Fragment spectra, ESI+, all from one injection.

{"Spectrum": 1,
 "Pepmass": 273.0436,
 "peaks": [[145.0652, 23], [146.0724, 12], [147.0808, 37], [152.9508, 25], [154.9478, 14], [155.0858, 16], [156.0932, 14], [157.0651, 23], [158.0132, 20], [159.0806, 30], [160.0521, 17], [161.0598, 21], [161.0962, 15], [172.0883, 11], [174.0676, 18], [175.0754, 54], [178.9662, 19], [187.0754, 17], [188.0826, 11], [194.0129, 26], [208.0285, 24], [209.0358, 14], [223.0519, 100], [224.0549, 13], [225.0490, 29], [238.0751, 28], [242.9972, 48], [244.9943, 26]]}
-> Reads as metal adduct ion. (p = 0.54). It comes off at 10.3 min.

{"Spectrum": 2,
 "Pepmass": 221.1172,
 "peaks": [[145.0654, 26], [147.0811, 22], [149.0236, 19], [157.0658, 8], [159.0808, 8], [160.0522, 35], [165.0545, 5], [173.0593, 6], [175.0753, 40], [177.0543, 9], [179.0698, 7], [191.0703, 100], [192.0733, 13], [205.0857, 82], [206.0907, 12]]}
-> Mass differences fit C2H6O to 175.0753. Ranked ion formulas (unconfirmed): C13H17O3+ (score 0.49, explains 67%). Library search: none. It comes off at 7.9 min.

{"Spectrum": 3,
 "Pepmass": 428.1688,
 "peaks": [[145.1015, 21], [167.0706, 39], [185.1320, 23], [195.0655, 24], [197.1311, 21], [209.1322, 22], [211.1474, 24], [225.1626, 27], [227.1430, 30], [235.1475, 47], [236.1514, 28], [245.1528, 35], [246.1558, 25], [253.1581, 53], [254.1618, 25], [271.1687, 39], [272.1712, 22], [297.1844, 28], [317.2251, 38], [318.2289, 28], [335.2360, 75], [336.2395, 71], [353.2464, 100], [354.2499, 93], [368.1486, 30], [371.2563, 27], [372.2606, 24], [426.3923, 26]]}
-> Mass differences fit C2H4O2 to 368.1486. Fragments with one fitting formula: 145.1015 C11H13+. No confident formula. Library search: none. It comes off at 9.4 min.

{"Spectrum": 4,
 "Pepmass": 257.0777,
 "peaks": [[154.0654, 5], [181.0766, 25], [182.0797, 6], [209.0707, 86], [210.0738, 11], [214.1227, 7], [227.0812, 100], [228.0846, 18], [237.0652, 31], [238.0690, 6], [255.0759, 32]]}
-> The ion is C13H14NaO4+. This ion alone may not settle the call. Much of the strong signal is not assigned to this ion. It comes off at 7.9 min.

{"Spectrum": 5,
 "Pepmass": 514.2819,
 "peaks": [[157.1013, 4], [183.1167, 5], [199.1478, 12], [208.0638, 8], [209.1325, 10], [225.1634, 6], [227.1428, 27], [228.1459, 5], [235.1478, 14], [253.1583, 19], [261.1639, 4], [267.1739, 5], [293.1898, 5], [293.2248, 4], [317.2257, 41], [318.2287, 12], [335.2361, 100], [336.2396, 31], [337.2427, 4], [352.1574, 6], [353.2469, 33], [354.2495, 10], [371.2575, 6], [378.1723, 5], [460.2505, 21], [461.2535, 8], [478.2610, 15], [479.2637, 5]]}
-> Mass differences fit 2 H2O to 478.2610, 3 H2O to 460.2505. [M+H]+ of C26H43NO7S; best candidate, uncertain: 7-oxo-taurodeoxycholate, CC(CCC(=O)NCCS(=O)(=O)O)C1CCC2C3C(=O)CC4CC(O)CCC4(C)C3CC(O)C12C. (p = 0.69). It comes off at 8.8 min.
Ranked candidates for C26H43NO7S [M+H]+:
- 7-oxo-taurodeoxycholate, CC(CCC(=O)NCCS(=O)(=O)O)C1CCC2C3C(=O)CC4CC(O)CCC4(C)C3CC(O)C12C: 0.69
- other: 0.31

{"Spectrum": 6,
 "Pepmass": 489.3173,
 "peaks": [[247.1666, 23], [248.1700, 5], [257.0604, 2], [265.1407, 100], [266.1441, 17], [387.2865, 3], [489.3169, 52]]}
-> Ion formula probably C27H46NaO6+. (p = 0.76). It comes off at 10.1 min.

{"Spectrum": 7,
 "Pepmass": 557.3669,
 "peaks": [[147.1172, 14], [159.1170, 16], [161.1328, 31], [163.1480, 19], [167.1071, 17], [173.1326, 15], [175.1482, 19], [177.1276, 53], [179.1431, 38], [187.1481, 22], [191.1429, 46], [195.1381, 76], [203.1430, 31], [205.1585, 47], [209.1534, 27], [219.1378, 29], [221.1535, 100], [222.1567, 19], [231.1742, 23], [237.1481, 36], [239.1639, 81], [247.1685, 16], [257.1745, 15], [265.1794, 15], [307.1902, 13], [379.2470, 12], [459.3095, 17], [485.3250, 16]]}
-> Fragments with one fitting formula: 173.1326 C13H17+, 163.1480 C12H19+, 159.1170 C12H15+. Ranked ion formulas (unconfirmed): C30H53O9+ (score 0.77, explains 88%). The first would be C30H52O9 as [M+H]+. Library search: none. It comes off at 9.9 min.

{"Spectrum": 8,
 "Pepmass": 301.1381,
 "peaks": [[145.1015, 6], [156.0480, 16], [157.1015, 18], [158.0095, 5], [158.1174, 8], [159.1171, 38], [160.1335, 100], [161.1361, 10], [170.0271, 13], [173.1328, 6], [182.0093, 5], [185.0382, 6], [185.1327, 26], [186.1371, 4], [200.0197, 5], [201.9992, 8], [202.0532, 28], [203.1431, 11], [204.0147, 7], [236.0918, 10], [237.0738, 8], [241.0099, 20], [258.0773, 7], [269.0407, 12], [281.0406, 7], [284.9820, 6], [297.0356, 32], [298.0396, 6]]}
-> Fragments with one fitting formula: 173.1328 C13H17+, 160.1335 C8H18NO2+, 159.1171 C12H15+, 158.1174 C8H16NO2+, 157.1015 C12H13+. No confident formula. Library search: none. It comes off at 7.2 min.

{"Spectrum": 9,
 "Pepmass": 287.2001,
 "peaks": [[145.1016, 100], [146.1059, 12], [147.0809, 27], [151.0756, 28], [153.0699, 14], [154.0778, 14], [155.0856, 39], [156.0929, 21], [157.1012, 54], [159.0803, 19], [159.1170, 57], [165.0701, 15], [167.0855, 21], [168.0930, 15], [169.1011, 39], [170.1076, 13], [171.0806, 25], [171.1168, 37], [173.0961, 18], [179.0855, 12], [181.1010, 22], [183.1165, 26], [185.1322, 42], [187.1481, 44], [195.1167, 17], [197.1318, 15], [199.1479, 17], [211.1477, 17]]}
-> Fragments: 159.1170 C12H15+, 145.1016 C11H13+. Likely formula C19H26O2 ([M+H]+, ion C19H27O2+). (p = 0.74). It comes off at 10.2 min.

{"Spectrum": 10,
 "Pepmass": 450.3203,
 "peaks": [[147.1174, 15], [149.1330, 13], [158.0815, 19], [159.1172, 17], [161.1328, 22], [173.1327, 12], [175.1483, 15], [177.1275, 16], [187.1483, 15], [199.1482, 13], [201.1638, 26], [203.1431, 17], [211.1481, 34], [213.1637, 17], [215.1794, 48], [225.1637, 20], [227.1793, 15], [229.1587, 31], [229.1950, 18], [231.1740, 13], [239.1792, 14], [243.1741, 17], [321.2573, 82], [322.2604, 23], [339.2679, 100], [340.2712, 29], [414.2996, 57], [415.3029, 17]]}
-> Mass differences fit 2 H2O to 414.2996. Peaks explained: 414.2996 C26H40NO3+, 339.2679 C24H35O+, 321.2573 C24H33+. Likely Glycoursodeoxycholic acid, CC(CCC(=O)NCC(=O)O)C1CCC2C3C(O)CC4CC(O)CCC4(C)C3CCC12C (C26H43NO5, [M+H]+). (p = 0.80). It comes off at 10.7 min.
Ranked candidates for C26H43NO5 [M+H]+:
- Glycoursodeoxycholic acid, CC(CCC(=O)NCC(=O)O)C1CCC2C3C(O)CC4CC(O)CCC4(C)C3CCC12C: 0.80
- glycodeoxycholic acid, CC(CCC(=O)NCC(=O)O)C1CCC2C3CCC4CC(O)CCC4(C)C3CC(O)C12C: 0.03
- other: 0.17

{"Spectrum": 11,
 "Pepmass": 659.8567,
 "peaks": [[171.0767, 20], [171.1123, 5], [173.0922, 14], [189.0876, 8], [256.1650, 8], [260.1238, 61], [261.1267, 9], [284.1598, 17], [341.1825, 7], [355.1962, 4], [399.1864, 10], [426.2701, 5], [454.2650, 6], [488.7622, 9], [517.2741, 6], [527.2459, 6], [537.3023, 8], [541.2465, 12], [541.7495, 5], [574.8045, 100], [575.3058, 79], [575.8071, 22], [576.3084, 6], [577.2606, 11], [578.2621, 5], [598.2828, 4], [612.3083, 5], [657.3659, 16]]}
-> Fragments with one fitting formula: 173.0922 C7H13N2O3+, 171.1123 C8H15N2O2+, 171.0767 C7H11N2O3+. No confident formula. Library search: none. It comes off at 5.4 min.

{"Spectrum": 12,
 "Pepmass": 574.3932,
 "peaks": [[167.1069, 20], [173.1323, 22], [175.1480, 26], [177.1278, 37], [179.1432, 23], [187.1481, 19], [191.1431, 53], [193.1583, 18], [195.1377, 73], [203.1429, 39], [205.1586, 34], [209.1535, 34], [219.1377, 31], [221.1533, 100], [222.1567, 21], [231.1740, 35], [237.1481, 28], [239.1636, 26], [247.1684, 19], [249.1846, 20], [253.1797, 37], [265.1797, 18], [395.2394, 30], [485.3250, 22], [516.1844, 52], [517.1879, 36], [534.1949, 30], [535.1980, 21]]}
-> Fragments with one fitting formula: 173.1323 C13H17+, 167.1069 C10H15O2+. Ranked ion formulas (unconfirmed): C30H56NO9+ (score 0.44, explains 75%). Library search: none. It comes off at 10.5 min.

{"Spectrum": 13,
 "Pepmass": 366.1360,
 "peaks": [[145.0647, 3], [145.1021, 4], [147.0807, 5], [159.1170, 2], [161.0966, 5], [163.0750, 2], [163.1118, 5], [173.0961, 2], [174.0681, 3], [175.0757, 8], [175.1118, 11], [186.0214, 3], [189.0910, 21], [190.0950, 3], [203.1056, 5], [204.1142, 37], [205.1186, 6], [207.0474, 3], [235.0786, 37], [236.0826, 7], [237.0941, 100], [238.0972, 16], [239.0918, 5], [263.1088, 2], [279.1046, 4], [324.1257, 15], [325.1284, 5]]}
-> Mass differences fit C2H2O to 324.1257, C5H7NO3 to 237.0941. Ion formula probably C18H24NO5S+. (p = 0.52). It comes off at 8.3 min.

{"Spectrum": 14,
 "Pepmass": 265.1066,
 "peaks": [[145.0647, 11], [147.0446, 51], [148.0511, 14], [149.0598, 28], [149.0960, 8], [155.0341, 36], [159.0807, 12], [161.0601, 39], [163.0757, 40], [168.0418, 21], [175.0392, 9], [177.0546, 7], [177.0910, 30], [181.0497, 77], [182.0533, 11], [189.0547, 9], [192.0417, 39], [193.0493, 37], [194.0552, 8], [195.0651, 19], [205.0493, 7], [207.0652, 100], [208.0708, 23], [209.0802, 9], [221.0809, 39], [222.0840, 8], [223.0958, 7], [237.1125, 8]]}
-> Ion formula probably C14H17O5+. (p = 0.84). It comes off at 7.3 min.

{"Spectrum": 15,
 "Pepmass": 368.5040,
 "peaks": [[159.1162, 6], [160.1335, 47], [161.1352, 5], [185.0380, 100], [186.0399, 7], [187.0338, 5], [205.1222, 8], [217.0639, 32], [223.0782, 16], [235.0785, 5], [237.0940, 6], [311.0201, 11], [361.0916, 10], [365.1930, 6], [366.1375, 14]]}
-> Fragments with one fitting formula: 160.1335 C8H18NO2+, 159.1162 C12H15+. No confident formula. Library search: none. It comes off at 8.6 min.

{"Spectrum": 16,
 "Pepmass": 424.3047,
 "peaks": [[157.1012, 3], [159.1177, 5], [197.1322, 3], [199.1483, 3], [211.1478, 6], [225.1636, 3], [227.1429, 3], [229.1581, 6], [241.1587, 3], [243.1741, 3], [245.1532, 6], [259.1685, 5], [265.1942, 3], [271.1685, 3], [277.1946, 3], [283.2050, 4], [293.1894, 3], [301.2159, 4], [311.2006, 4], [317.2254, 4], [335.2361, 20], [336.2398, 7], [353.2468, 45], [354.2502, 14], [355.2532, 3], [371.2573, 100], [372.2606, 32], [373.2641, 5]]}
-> Likely 3-Dehydrocholic acid, CC(CCC(=O)O)C1CCC2C3C(O)CC4CC(=O)CCC4(C)C3CC(O)C12C or a close isomer (C24H38O5, [M+NH4]+). (p = 0.86). It comes off at 10.0 min.
Ranked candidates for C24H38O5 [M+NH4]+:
- 3-Dehydrocholic acid, CC(CCC(=O)O)C1CCC2C3C(O)CC4CC(=O)CCC4(C)C3CC(O)C12C: 0.38
- other: 0.62

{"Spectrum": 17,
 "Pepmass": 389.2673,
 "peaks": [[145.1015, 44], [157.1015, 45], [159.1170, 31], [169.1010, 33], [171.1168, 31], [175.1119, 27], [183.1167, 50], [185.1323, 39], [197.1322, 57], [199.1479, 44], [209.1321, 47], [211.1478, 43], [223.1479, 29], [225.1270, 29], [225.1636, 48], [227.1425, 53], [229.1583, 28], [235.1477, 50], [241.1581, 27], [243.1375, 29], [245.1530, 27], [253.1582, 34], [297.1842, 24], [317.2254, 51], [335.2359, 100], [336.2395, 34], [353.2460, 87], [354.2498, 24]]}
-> Mass differences fit 2 H2O to 353.2460, 3 H2O to 335.2359. [M+H-H2O]+ of C24H38O5; best candidate, uncertain: 7-Ketodeoxycholic acid, CC(CCC(=O)O)C1CCC2C3C(=O)CC4CC(O)CCC4(C)C3CC(O)C12C. (p = 0.69). It comes off at 9.4 min.
Ranked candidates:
- 7-Ketodeoxycholic acid, CC(CCC(=O)O)C1CCC2C3C(=O)CC4CC(O)CCC4(C)C3CC(O)C12C as [M+H-H2O]+: 0.69
- 3,12-Diketocholanic acid, CC(CCC(=O)O)C1CCC2C3CCC4CC(=O)CCC4(C)C3CC(=O)C12C as [M+H]+: 0.07
- other: 0.24

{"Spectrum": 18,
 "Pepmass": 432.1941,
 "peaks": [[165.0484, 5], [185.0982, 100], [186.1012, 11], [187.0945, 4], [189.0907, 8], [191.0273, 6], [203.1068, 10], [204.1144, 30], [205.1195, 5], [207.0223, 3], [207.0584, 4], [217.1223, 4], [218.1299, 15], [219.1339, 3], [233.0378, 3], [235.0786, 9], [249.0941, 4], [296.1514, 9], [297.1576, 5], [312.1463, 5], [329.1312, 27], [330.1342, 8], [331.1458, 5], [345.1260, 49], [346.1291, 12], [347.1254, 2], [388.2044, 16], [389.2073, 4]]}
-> Mass differences fit CO2 to 388.2044. Ion formula probably C22H30N3O4S+. (p = 0.54). It comes off at 6.0 min.

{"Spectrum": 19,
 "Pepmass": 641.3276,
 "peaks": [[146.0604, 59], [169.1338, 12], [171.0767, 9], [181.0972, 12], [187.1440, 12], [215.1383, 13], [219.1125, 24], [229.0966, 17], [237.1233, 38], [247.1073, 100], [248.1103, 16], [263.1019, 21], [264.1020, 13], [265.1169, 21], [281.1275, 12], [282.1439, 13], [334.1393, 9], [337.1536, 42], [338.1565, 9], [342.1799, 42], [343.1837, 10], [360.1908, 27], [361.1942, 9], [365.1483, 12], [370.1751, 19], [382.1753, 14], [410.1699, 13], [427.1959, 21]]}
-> Fragments with one fitting formula: 171.0767 C7H11N2O3+, 169.1338 C9H17N2O+. No confident formula. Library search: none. It comes off at 6.8 min.

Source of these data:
Organism or sample type: Actinomadura sp.
MS platform: maXis
Sample metadata: method: maXis QTOF MS/MS; strain: WMMB499
Dataset: An Actinomadura Sp. known as wmmb499 which is a prolific producer of new natural products.
